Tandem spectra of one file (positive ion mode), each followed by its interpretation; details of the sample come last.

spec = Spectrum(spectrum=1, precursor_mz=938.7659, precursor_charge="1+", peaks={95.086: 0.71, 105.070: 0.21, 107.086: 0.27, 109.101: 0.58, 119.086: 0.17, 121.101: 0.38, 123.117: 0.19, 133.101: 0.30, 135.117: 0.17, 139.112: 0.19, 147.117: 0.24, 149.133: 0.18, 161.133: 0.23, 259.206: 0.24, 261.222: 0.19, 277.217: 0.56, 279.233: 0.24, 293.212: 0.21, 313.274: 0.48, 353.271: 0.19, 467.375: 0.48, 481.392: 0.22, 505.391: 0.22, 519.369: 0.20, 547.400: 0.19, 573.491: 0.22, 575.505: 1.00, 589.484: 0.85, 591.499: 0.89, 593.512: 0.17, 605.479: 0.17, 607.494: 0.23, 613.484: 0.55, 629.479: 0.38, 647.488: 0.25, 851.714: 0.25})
Fragments with one fitting formula: 161.133 C12H17+, 149.133 C11H17+, 147.117 C11H15+, 139.112 C9H15O+, 133.101 C10H13+, 123.117 C9H15+, 119.086 C9H11+, 109.101 C8H13+, 107.086 C8H11+, 105.070 C8H9+, 95.086 C7H11+. RT 450 s. CE 35.

spec = Spectrum(spectrum=2, precursor_mz=988.7827, precursor_charge="1+", peaks={105.070: (0.21, "C8H9+"), 107.086: (0.20, "C8H11+"), 109.101: (0.30, "C8H13+"), 117.070: (0.13, "C9H9+"), 119.086: (0.29, "C9H11+"), 121.101: 0.29, 131.086: (0.22, "C10H11+"), 133.101: (0.23, "C10H13+"), 135.117: 0.22, 147.117: (0.14, "C11H15+"), 149.133: (0.14, "C11H17+"), 151.112: (0.29, "C10H15O+"), 173.133: (0.13, "C13H17+"), 179.144: (0.16, "C12H19O+"), 261.222: (0.14, "C18H29O+"), 275.201: (0.30, "C18H27O2+"), 277.217: (0.45, "C18H29O2+"), 293.212: (1.00, "C18H29O3+"), 337.274: (0.20, "C21H37O3+"), 491.374: (0.22, "C30H51O5+"), 550.493: 0.13, 575.507: (0.15, "C40H65NO+•"), 597.490: (0.18, "C39H65O4+"), 599.503: (0.18, "C39H67O4+"), 611.469: (0.21, "C39H63O5+"), 613.483: (0.20, "C39H65O5+"), 615.500: (0.62, "C39H67O5+"), 617.517: (0.26, "C39H69O5+"), 625.448: 0.13, 627.463: (0.34, "C39H63O6+"), 629.479: (0.15, "C39H65O6+"), 631.496: (0.66, "C39H67O6+"), 643.459: (0.33, "C39H63O7+"), 666.072: 0.13, 891.704: 0.18, 970.775: (0.13, "C59H104NO9+")})
Ion formula probably C59H106NO10+. RT 450 s. CE 35.

spec = Spectrum(spectrum=3, precursor_mz=916.7252, peaks={93.070: (0.20, "C7H9+"), 95.086: (0.16, "C7H11+"), 105.070: (0.09, "C8H9+"), 107.086: (0.12, "C8H11+"), 109.101: (0.10, "C8H13+"), 119.086: (0.08, "C9H11+"), 121.101: 0.16, 131.086: (0.12, "C10H11+"), 133.101: (0.10, "C10H13+"), 135.117: 0.18, 145.102: (0.08, "C11H13+"), 149.133: (0.09, "C11H17+"), 151.112: (0.11, "C10H15O+"), 161.133: (0.12, "C12H17+"), 179.143: (0.42, "C12H19O+"), 261.222: (0.09, "C18H29O+"), 275.201: (0.13, "C18H27O2+"), 277.217: (0.60, "C18H29O2+"), 293.212: (1.00, "C18H29O3+"), 311.260: (0.09, "C19H35O3+"), 351.254: (0.13, "C21H35O4+"), 571.475: (0.35, "C37H63O4+"), 573.489: (0.14, "C37H65O4+"), 587.469: (0.96, "C37H63O5+"), 589.484: (0.56, "C37H65O5+"), 591.499: (0.08, "C37H67O5+"), 601.449: (0.11, "C37H61O6+"), 603.464: (0.29, "C37H63O6+"), 605.479: (0.17, "C37H65O6+"), 611.469: (0.34, "C39H63O5+"), 617.443: (0.31, "C37H61O7+"), 627.464: (0.27, "C39H63O6+"), 631.495: (0.23, "C39H67O6+"), 643.459: (0.31, "C39H63O7+"), 645.474: (0.18, "C39H65O7+"), 881.688: (0.51, "C55H93O8+")})
Ion formula probably C55H98NO9+. RT 450 s. CE 35.

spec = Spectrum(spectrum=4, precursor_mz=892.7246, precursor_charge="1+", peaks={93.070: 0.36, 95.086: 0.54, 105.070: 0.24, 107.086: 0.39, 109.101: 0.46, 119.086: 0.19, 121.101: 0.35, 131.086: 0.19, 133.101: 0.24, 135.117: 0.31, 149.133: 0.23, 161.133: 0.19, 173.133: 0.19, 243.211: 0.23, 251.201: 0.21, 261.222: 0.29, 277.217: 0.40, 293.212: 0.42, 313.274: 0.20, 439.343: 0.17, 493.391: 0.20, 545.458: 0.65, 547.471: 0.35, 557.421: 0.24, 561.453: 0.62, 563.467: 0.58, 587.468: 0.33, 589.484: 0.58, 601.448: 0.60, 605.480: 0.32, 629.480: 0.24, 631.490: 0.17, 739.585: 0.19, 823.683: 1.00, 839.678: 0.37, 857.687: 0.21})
Precursor loses H2O + NH3 to 857.687. Fragments with one fitting formula: 173.133 C13H17+, 161.133 C12H17+, 149.133 C11H17+, 133.101 C10H13+, 131.086 C10H11+, 119.086 C9H11+, 109.101 C8H13+, 107.086 C8H11+, 105.070 C8H9+, 95.086 C7H11+, 93.070 C7H9+. RT 450 s. CE 35.

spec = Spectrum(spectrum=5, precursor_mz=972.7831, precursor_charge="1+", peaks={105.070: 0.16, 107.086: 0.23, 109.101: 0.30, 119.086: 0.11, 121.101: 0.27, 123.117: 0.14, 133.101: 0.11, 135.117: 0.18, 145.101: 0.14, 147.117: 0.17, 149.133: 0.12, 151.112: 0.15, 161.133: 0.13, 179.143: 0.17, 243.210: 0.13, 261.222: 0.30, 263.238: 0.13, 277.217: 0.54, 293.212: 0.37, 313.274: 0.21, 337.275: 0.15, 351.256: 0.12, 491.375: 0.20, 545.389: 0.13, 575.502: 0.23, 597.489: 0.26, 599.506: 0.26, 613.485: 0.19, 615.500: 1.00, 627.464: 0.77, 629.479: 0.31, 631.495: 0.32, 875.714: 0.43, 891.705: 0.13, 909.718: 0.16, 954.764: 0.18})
Fragments with one fitting formula: 161.133 C12H17+, 151.112 C10H15O+, 149.133 C11H17+, 147.117 C11H15+, 145.101 C11H13+, 133.101 C10H13+, 123.117 C9H15+, 119.086 C9H11+, 109.101 C8H13+, 107.086 C8H11+, 105.070 C8H9+. RT 451 s. CE 35.

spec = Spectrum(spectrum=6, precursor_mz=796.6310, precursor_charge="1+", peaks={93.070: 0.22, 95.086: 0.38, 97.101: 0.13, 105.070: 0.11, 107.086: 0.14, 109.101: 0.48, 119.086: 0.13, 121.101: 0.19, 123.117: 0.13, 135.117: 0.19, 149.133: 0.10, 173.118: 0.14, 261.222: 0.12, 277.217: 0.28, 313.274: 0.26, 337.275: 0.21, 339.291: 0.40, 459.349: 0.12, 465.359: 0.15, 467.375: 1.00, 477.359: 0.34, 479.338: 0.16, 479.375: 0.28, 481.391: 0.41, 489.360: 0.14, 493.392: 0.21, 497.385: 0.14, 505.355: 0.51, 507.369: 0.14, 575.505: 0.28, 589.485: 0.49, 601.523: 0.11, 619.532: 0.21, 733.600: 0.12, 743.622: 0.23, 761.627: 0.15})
Fragments with one fitting formula: 173.118 C9H17O3+, 149.133 C11H17+, 123.117 C9H15+, 119.086 C9H11+, 109.101 C8H13+, 107.086 C8H11+, 105.070 C8H9+, 97.101 C7H13+, 95.086 C7H11+, 93.070 C7H9+. RT 451 s. CE 35.

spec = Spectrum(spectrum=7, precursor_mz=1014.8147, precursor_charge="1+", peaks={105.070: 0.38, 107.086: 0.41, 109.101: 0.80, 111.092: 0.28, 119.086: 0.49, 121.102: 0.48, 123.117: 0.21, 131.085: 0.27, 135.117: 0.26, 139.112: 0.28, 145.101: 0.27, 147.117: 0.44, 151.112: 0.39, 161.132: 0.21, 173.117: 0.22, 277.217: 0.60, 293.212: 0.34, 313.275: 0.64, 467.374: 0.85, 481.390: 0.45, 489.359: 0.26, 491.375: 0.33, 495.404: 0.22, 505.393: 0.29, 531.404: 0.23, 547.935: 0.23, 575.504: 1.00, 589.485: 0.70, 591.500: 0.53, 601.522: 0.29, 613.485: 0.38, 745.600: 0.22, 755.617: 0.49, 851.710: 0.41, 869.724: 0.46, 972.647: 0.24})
Fragments with one fitting formula: 173.117 C9H17O3+, 161.132 C12H17+, 151.112 C10H15O+, 147.117 C11H15+, 145.101 C11H13+, 139.112 C9H15O+, 131.085 C10H11+, 123.117 C9H15+, 119.086 C9H11+, 111.092 C6H11N2+, 109.101 C8H13+, 107.086 C8H11+, 105.070 C8H9+. RT 451 s. CE 35.

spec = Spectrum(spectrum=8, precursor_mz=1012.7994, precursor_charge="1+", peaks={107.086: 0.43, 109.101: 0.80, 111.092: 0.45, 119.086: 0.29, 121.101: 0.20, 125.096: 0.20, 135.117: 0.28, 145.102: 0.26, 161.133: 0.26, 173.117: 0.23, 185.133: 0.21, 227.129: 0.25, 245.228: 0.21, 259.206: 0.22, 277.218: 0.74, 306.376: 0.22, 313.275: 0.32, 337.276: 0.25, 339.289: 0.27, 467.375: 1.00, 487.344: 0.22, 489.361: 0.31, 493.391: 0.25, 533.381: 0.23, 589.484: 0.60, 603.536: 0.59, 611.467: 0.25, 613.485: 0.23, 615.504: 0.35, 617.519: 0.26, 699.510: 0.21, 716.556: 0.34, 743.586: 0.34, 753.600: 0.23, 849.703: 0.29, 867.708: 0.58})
Fragments with one fitting formula: 173.117 C9H17O3+, 161.133 C12H17+, 145.102 C11H13+, 125.096 C8H13O+, 119.086 C9H11+, 111.092 C6H11N2+, 109.101 C8H13+, 107.086 C8H11+. RT 451 s. CE 35.

spec = Spectrum(spectrum=9, precursor_mz=946.7721, precursor_charge="1+", peaks={95.086: (0.47, "C7H11+"), 105.070: (0.23, "C8H9+"), 107.086: (0.24, "C8H11+"), 109.101: (0.28, "C8H13+"), 121.101: 0.41, 133.101: (0.20, "C10H13+"), 135.117: 0.35, 147.117: (0.20, "C11H15+"), 149.133: (0.35, "C11H17+"), 179.143: (0.25, "C12H19O+"), 243.211: (0.22, "C18H27+"), 259.207: (0.18, "C18H27O+"), 261.222: (0.37, "C18H29O+"), 275.201: (0.19, "C18H27O2+"), 277.217: (1.00, "C18H29O2+"), 293.212: (0.38, "C18H29O3+"), 339.291: (0.23, "C21H39O3+"), 351.254: (0.19, "C21H35O4+"), 489.359: (0.21, "C30H49O5+"), 493.390: (0.18, "C30H53O5+"), 529.389: (0.30, "C33H53O5+"), 571.474: (0.34, "C37H63O4+"), 573.488: (0.27, "C37H65O4+"), 589.484: (0.97, "C37H65O5+"), 599.505: (0.37, "C39H67O4+"), 605.480: (0.18, "C37H65O6+"), 611.469: 0.43, 615.500: (0.77, "C39H67O5+"), 617.513: (0.83, "C39H69O5+"), 627.463: 0.64, 629.478: (0.77, "C39H65O6+"), 631.494: (0.39, "C39H67O6+"), 793.634: 0.28, 849.698: (0.43, "C55H93O6+"), 875.715: (0.33, "C57H95O6+"), 893.724: (0.67, "C57H97O7+")})
Ion formula probably C57H104NO9+. RT 452 s. CE 35.

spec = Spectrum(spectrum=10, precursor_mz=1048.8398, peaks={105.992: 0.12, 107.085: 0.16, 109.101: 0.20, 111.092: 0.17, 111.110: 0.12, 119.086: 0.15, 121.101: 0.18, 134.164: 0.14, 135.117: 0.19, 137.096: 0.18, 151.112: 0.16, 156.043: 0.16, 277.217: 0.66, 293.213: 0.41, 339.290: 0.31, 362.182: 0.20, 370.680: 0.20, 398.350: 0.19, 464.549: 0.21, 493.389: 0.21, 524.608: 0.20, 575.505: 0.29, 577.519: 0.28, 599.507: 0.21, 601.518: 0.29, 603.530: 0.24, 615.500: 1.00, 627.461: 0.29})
Fragments with one fitting formula: 151.112 C10H15O+, 119.086 C9H11+, 111.092 C6H11N2+, 109.101 C8H13+, 107.085 C8H11+. RT 453 s. CE 35.

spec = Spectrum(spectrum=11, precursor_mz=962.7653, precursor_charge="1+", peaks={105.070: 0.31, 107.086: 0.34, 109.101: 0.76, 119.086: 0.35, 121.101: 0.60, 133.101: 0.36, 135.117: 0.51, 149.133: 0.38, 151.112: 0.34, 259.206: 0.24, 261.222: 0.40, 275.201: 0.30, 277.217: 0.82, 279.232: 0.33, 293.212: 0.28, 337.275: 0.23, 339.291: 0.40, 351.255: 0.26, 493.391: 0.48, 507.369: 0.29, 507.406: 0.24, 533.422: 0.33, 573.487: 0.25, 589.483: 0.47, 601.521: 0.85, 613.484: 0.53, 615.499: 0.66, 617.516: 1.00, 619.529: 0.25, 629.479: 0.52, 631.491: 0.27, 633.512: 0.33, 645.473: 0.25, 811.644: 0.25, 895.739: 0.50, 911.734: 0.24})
Fragments with one fitting formula: 151.112 C10H15O+, 149.133 C11H17+, 133.101 C10H13+, 119.086 C9H11+, 109.101 C8H13+, 107.086 C8H11+, 105.070 C8H9+. RT 453 s. CE 35.

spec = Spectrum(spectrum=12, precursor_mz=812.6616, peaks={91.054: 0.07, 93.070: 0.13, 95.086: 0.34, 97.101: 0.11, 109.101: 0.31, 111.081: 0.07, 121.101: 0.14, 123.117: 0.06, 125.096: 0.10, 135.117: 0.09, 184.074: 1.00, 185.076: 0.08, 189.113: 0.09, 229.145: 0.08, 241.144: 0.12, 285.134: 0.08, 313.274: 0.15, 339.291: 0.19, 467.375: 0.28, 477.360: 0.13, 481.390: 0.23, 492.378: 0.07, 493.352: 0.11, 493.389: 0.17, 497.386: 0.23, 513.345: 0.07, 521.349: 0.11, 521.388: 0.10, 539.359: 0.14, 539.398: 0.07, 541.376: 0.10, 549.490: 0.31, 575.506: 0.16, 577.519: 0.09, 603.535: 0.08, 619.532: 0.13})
Fragments with one fitting formula: 125.096 C8H13O+, 123.117 C9H15+, 111.081 C7H11O+, 109.101 C8H13+, 97.101 C7H13+, 95.086 C7H11+, 93.070 C7H9+, 91.054 C7H7+. RT 453 s. CE 35.

spec = Spectrum(spectrum=13, precursor_mz=944.7574, peaks={95.086: (0.30, "C7H11+"), 105.070: (0.18, "C8H9+"), 107.086: (0.23, "C8H11+"), 109.101: (0.21, "C8H13+"), 121.101: 0.26, 133.101: (0.22, "C10H13+"), 135.117: 0.20, 147.117: (0.16, "C11H15+"), 149.133: (0.19, "C11H17+"), 151.112: (0.16, "C10H15O+"), 159.117: (0.16, "C12H15+"), 161.133: (0.20, "C12H17+"), 173.133: (0.16, "C13H17+"), 179.143: (0.45, "C12H19O+"), 259.206: (0.17, "C18H27O+"), 261.222: (0.25, "C18H29O+"), 277.217: (0.99, "C18H29O2+"), 293.212: (0.85, "C18H29O3+"), 317.249: (0.16, "C21H33O2+"), 491.375: (0.20, "C30H51O5+"), 529.389: (0.16, "C33H53O5+"), 545.385: (0.16, "C33H53O6+"), 587.469: (0.46, "C37H63O5+"), 597.489: (0.24, "C39H65O4+"), 599.506: (0.22, "C39H67O4+"), 611.469: (0.27, "C39H63O5+"), 613.484: (0.25, "C39H65O5+"), 615.500: (1.00, "C39H67O5+"), 627.464: (0.85, "C39H63O6+"), 629.480: (0.38, "C39H65O6+"), 631.496: (0.47, "C39H67O6+"), 814.591: 0.20, 828.606: 0.44, 875.714: 0.48, 891.710: (0.35, "C57H95O7+"), 909.717: (0.15, "C57H97O8+")})
C57H102NO9+; most likely C57H98O9 as [M+NH4]+. No structure assigned. RT 453 s. CE 35.

spec = Spectrum(spectrum=14, precursor_mz=936.7515, peaks={95.086: (0.93, "C7H11+"), 105.070: (0.36, "C8H9+"), 107.086: (0.42, "C8H11+"), 109.101: (0.73, "C8H13+"), 119.086: (0.27, "C9H11+"), 121.101: 0.53, 123.117: (0.24, "C9H15+"), 131.086: (0.29, "C10H11+"), 133.101: (0.23, "C10H13+"), 135.117: 0.44, 147.117: (0.29, "C11H15+"), 151.112: (0.28, "C10H15O+"), 261.222: (0.31, "C18H29O+"), 275.202: (0.52, "C18H27O2+"), 277.217: (0.53, "C18H29O2+"), 279.233: (0.23, "C18H31O2+"), 293.212: (1.00, "C18H29O3+"), 311.259: (0.28, "C19H35O3+"), 313.275: (0.42, "C19H37O3+"), 465.359: (0.37, "C28H49O5+"), 467.374: (0.30, "C28H51O5+"), 491.376: 0.41, 571.473: (0.25, "C37H63O4+"), 573.489: (0.52, "C37H65O4+"), 575.504: (0.48, "C37H67O4+"), 587.469: (0.39, "C37H63O5+"), 589.484: (0.75, "C37H65O5+"), 591.499: (0.69, "C37H67O5+"), 605.478: (0.49, "C37H65O6+"), 611.468: 0.26, 613.483: 0.24, 627.464: 0.32, 645.475: 0.41, 663.483: (0.26, "C39H67O8+"), 851.713: 0.52, 867.706: 0.42})
Ion formula probably C55H102NO10+. RT 453 s. CE 35.

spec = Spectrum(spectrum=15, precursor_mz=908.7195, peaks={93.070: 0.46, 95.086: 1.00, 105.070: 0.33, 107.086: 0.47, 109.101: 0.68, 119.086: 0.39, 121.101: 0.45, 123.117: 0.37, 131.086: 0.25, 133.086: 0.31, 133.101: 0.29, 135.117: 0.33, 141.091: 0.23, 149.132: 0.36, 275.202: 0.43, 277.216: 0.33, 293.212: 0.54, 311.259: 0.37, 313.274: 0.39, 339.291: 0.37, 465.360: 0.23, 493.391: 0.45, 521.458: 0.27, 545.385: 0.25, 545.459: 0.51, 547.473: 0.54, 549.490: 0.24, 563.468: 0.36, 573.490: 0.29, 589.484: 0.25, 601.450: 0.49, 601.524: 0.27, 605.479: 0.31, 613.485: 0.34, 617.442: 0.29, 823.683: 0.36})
Fragments with one fitting formula: 149.132 C11H17+, 141.091 C8H13O2+, 133.101 C10H13+, 133.086 C6H13O3+, 131.086 C10H11+, 123.117 C9H15+, 119.086 C9H11+, 109.101 C8H13+, 107.086 C8H11+, 105.070 C8H9+, 95.086 C7H11+, 93.070 C7H9+. Commonly read as 133.086 (polyethylene glycol unit), though other structures fit. RT 454 s. CE 35.

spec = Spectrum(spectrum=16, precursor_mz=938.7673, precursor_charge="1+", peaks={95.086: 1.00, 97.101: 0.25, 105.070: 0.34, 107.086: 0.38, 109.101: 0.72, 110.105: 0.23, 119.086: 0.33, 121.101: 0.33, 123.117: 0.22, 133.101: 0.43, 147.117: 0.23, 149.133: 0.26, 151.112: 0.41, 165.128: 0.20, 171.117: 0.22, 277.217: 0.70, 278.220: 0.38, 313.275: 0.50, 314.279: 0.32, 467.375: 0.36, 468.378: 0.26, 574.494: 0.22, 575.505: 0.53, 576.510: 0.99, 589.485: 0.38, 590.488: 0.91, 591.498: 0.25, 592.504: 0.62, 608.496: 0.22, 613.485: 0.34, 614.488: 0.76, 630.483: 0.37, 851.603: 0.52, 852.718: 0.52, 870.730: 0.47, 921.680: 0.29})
Fragments with one fitting formula: 171.117 C13H15+, 165.128 C11H17O+, 151.112 C10H15O+, 149.133 C11H17+, 147.117 C11H15+, 133.101 C10H13+, 123.117 C9H15+, 119.086 C9H11+, 109.101 C8H13+, 107.086 C8H11+, 105.070 C8H9+, 97.101 C7H13+, 95.086 C7H11+. RT 454 s. CE 35.

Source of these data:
Organism or sample type: Homo sapiens
MS platform: Obitrap ID-X Tribrid
Run details: material: tibial bone; clinical group: deceased body donor; decomposition stage: Fresh; time: 2-10 days (fresh, pre-placement); method: reversed-phase C18, positive ESI, lipidomics
Title: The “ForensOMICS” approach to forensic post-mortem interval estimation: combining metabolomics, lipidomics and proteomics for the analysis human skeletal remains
